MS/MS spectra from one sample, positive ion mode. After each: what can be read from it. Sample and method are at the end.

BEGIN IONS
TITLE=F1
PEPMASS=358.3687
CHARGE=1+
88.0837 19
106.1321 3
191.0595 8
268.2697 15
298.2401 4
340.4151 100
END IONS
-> Ion formula C22H48NO2+; adduct and structure open. Much of the strong signal is not assigned to this ion. Observed at 27.5 min.

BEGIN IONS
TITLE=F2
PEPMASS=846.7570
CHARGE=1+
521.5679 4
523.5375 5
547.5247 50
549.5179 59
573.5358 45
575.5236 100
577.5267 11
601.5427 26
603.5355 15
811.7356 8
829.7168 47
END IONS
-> Best ion formula, uncertain: C53H100NO6+. Observed at 27.4 min.

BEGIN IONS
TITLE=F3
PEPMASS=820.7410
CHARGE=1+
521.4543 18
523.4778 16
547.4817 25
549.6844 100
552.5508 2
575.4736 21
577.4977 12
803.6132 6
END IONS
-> Best ion formula, uncertain: C51H98NO6+. Observed at 27.4 min.

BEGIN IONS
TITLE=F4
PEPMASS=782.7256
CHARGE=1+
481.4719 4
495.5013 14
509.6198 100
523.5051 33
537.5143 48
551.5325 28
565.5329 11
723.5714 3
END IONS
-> Best ion formula, uncertain: C48H96NO6+. Observed at 27.5 min.

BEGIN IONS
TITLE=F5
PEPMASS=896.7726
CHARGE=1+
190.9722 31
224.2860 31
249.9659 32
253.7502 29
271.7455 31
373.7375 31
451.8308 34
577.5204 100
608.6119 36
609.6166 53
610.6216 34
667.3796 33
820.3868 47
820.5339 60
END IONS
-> Likely formula C57H98O6 ([M+NH4]+, ion C57H102NO6+). Observed at 27.4 min.

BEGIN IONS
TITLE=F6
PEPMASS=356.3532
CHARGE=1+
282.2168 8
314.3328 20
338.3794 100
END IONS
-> Ion formula C22H46NO2+; adduct and structure open. Much of the strong signal is not assigned to this ion. Observed at 27.6 min.

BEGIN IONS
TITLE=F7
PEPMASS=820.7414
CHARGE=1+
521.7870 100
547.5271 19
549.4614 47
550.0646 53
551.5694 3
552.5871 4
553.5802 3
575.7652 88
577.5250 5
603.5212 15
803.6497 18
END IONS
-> Ion formula C51H98NO6+; adduct and structure open. A better scan would help confirm this. Much of the strong signal is not assigned to this ion. Observed at 27.3 min.

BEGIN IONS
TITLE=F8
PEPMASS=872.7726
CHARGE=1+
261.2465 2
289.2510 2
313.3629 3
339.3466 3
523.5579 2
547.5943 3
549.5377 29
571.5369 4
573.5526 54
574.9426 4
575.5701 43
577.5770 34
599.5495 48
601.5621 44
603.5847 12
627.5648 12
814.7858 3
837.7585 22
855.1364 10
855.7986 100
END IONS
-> Best ion formula, uncertain: C55H102NO6+. Observed at 27.5 min.

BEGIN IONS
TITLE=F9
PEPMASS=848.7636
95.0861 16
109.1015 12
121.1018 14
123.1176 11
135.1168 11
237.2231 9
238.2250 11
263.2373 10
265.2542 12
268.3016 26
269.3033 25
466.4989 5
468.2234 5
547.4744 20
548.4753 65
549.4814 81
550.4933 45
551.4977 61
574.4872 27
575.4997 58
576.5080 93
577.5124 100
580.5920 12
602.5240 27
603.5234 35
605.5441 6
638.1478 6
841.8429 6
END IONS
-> Best ion formula, uncertain: C53H100NO6+. What was isolated is the M+2 isotope of that ion. Observed at 27.4 min.

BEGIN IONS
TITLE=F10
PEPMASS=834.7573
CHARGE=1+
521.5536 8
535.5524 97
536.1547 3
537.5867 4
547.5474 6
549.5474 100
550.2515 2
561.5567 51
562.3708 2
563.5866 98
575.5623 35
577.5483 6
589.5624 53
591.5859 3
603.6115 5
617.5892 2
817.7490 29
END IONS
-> Best ion formula, uncertain: C52H100NO6+. A better scan would help confirm this. Observed at 27.5 min.

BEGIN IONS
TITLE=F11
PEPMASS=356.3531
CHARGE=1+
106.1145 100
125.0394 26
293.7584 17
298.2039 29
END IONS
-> Ion formula C22H46NO2+; adduct and structure open. Observed at 27.4 min.

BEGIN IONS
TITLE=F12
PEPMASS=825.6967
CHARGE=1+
521.4992 12
543.4793 85 C36H63O3+
544.4692 8
547.4844 5
549.5284 16
550.5135 2
569.4925 42
570.7772 7
571.5114 100 C38H67O3+
572.4767 10
575.4803 9
597.5046 64
598.4922 6
599.5209 11
603.5090 3
625.5338 19
626.5436 2
825.6961 86 precursor
END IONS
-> Likely formula C51H94O6 ([M+Na]+, ion C51H94NaO6+). A better scan would help confirm this. Confidence 0.92. Observed at 27.3 min.

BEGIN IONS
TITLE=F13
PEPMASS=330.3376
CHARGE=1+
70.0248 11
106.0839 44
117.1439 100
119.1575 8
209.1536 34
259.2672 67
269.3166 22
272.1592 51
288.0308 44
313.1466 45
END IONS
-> Best ion formula, uncertain: C20H44NO2+. Much of the strong signal is not assigned to this ion. Observed at 27.3 min.

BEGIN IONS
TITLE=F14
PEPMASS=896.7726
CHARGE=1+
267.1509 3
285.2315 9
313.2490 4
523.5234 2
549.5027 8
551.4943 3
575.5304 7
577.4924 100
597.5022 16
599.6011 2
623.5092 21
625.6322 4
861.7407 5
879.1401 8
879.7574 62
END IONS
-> Best ion formula, uncertain: C57H102NO6+. Observed at 27.4 min.

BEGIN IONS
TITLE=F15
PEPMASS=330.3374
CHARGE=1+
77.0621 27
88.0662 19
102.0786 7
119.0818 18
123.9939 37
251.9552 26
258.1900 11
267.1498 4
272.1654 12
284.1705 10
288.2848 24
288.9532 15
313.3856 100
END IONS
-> Best ion formula, uncertain: C20H44NO2+. Much of the strong signal is not assigned to this ion. Observed at 27.4 min.

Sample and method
Organism: Homo sapiens
Mass spectrometer: LTQ Orbitrap Velos
Strain: HEK293T
Treatment: viral protein orf9c plasmid
Material: cells
Time: 48 h
Project: A global lipid map reveals host dependency factors conserved across SARS-CoV-2 variants
Tags: SARS-CoV-2, coronavirus, COVID-19, lipidomics, triacylglycerol, lipid droplets
